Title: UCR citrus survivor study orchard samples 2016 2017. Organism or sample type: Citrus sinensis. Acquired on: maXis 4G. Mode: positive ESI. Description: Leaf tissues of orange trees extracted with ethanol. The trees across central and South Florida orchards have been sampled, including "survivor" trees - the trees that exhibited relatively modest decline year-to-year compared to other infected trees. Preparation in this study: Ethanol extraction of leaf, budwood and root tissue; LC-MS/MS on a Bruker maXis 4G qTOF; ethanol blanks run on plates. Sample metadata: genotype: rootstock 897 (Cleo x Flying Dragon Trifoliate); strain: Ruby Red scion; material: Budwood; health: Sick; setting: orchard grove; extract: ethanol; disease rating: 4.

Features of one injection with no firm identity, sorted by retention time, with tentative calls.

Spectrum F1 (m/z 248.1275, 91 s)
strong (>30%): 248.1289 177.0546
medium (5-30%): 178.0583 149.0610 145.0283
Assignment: Tentative composition C14H18NO3+. This ion alone may not settle the call.
Assigned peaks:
m/z 248.1289 precursor
m/z 177.0546 C10H9O3+
m/z 145.0283 C9H5O2+

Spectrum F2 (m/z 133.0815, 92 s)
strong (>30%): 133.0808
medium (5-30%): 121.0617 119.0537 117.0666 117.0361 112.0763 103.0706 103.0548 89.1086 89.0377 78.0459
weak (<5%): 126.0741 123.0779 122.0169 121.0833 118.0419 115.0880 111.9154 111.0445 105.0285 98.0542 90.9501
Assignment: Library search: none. Formula: undetermined. Losses from the precursor: CH2O to 103.0706.

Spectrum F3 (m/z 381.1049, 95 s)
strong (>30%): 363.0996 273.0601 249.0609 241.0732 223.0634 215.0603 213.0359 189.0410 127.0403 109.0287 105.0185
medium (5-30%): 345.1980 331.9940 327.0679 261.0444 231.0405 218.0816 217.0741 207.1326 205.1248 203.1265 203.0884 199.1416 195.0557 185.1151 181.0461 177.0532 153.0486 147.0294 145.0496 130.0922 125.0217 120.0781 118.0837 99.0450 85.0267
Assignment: Tentative composition C14H21O12+. A better scan would help confirm this.

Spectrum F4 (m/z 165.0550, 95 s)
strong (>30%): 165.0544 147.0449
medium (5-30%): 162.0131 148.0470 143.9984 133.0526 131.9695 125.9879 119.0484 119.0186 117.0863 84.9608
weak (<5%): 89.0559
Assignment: Composition C9H9O3+; not identified further. A better scan would help confirm this.
Assigned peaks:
m/z 165.0544 precursor
m/z 147.0449 C9H7O2+
m/z 119.0484 C8H7O+

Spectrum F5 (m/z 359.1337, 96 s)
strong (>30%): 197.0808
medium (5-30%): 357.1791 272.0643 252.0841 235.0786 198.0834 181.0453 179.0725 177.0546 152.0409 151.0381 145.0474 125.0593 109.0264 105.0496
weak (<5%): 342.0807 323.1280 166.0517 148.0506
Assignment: Likely formula C16H22O9 ([M+H]+, ion C16H23O9+).
Assigned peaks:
m/z 197.0808 C10H13O4+
m/z 177.0546 C10H9O3+
m/z 125.0593 C7H9O2+

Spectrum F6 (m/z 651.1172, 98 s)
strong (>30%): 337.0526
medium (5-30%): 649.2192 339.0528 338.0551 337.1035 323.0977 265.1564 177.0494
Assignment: Tentative composition C26H28NaO18+. A better scan would help confirm this.
Assigned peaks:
m/z 339.0528 C9H16NaO12+
m/z 337.1035 C18H18NaO5+
m/z 337.0526 C13H14NaO9+
m/z 323.0977 C12H19O10+
m/z 265.1564 C17H22NaO+

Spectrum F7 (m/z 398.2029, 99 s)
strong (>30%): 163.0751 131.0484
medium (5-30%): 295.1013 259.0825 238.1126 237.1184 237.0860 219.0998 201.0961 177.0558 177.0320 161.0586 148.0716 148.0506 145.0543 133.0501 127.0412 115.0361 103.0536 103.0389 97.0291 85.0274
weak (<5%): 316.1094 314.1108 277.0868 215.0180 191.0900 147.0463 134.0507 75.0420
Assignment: Tentative composition C16H32NO10+.
Ranked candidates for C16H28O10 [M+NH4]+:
Prenyl apiosyl-(1->6)-glucoside, CC(C)=CCOC1OC(COC2OCC(O)(CO)C2O)C(O)C(O)C1O 0.15
C=CC(C)(C)OC1OC(COC2OCC(O)(CO)C2O)C(O)C(O)C1O 0.08
3-Methyl-3-butenyl apiosyl-(1->6)-glucoside, C=C(C)CCOC1OC(COC2OCC(O)(CO)C2O)C(O)C(O)C1O 0.07
Pentose-Hexose + C5H9, CC(C)=CCOC1OC(COC2OCC(O)C(O)C2O)C(O)C(O)C1O 0.07
CCC=CCOC1OC(COC2OCC(O)C(O)C2O)C(O)C(O)C1O 0.04
something else 0.59
Assigned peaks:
m/z 295.1013 C11H19O9+
m/z 215.0180 C8H7O7+
m/z 163.0751 C10H11O2+
m/z 133.0501 C5H9O4+
m/z 131.0484 C9H7O+
m/z 103.0536 C8H7+
m/z 103.0389 C4H7O3+
m/z 97.0291 C5H5O2+

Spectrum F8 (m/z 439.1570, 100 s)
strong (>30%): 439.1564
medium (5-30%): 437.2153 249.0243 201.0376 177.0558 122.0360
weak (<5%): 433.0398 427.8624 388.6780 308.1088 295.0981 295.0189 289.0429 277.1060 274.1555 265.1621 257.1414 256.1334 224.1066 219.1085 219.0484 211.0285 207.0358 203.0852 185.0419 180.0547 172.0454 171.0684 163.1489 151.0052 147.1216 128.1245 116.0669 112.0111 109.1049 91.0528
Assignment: Tentative composition C19H28NaO10+. This ion alone may not settle the call.

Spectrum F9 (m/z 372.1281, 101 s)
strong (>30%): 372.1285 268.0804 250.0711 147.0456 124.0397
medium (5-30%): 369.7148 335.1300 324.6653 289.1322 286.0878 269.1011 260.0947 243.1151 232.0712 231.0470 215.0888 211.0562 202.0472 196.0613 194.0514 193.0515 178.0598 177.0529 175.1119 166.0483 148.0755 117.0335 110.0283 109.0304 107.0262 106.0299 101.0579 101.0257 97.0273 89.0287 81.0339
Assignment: Likely formula C16H21NO9 ([M+H]+, ion C16H22NO9+). A better scan would help confirm this.
Ranked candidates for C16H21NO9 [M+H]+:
CC(C)(OC1OC(COC(=O)c2cccnc2)C(O)C(O)C1O)C(=O)O (in silico) 0.12
something else 0.88
Assigned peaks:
m/z 372.1285 precursor
m/z 269.1011 C13H17O6+
m/z 250.0711 C12H12NO5+
m/z 196.0613 C9H10NO4+
m/z 193.0515 C13H7NO+•
m/z 175.1119 C12H15O+
m/z 148.0755 C9H10NO+
m/z 124.0397 C6H6NO2+
m/z 117.0335 C8H5O+
m/z 81.0339 C5H5O+

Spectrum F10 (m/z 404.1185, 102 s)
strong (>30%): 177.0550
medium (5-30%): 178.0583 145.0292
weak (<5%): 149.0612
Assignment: [M+NH4]+ of C16H18O11, probably O-Feruloylgalactaric acid, COc1cc(C=CC(=O)OC(C(=O)O)C(O)C(O)C(O)C(=O)O)ccc1O.
Ranked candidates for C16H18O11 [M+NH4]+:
O-Feruloylgalactaric acid, COc1cc(C=CC(=O)OC(C(=O)O)C(O)C(O)C(O)C(=O)O)ccc1O 0.80
something else 0.20
Assigned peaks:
m/z 177.0550 C10H9O3+ feruloyl acylium
m/z 145.0292 C9H5O2+

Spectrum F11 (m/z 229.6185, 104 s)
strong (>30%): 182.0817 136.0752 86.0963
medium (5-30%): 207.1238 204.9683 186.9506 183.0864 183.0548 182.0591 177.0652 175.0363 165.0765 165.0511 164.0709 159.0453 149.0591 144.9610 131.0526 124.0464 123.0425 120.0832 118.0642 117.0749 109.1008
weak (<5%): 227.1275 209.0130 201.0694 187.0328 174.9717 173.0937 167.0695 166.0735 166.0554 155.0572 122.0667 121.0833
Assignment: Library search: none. Formula: undetermined.

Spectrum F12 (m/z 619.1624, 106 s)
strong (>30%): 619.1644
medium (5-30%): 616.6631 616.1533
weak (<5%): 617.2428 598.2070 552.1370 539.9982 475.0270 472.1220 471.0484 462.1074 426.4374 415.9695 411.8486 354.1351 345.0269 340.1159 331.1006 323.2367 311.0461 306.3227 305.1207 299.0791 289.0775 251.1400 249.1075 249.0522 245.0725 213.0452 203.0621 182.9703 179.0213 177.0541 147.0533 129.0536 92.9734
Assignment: Composition C27H32NaO15+; not identified further. A better scan would help confirm this.

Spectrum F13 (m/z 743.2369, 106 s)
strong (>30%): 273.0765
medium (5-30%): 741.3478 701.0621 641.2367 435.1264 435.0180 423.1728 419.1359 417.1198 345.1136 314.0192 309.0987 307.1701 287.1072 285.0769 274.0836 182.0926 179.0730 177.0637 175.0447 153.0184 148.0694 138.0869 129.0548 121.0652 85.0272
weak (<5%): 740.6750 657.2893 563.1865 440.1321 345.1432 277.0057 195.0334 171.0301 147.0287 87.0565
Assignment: Likely formula C33H42O19 ([M+H]+, ion C33H43O19+).
Assigned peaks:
m/z 435.0180 C18H11O13+
m/z 423.1728 C14H31O14+
m/z 419.1359 C21H23O9+
m/z 417.1198 C21H21O9+
m/z 345.1136 C22H17O4+
m/z 307.1701 C21H23O2+
m/z 287.1072 C20H15O2+
m/z 285.0769 C16H13O5+
m/z 274.0836 C15H14O5+•
m/z 273.0765 C15H13O5+
m/z 153.0184 C7H5O4+
m/z 147.0287 C5H7O5+
m/z 129.0548 C6H9O3+
m/z 121.0652 C8H9O+

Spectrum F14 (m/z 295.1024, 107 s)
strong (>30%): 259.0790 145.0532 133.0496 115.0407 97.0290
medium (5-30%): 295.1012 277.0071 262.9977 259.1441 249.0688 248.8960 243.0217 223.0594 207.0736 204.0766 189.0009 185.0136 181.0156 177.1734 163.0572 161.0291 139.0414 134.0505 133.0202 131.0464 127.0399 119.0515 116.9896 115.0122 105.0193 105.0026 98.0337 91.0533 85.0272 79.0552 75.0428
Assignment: Composition C11H19O9+; not identified further.

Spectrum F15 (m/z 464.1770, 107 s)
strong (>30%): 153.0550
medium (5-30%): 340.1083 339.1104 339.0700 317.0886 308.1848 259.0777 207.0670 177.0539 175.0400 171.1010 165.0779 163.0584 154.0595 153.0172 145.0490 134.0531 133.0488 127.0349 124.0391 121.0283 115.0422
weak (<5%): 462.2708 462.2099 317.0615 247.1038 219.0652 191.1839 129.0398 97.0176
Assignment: Likely formula C19H26O12 ([M+NH4]+, ion C19H30NO12+).
Assigned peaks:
m/z 308.1848 C17H26NO4+
m/z 219.0652 C12H11O4+
m/z 177.0539 C10H9O3+
m/z 175.0400 C10H7O3+
m/z 171.1010 C9H15O3+
m/z 153.0550 C8H9O3+
m/z 145.0490 C6H9O4+
m/z 133.0488 C5H9O4+
m/z 121.0283 C7H5O2+

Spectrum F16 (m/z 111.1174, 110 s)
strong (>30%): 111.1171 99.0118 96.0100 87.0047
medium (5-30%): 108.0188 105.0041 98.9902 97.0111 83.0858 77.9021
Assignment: Tentative composition C8H15+. This spectrum alone may not be enough to confirm it. Much of the strong signal is not assigned to this ion.
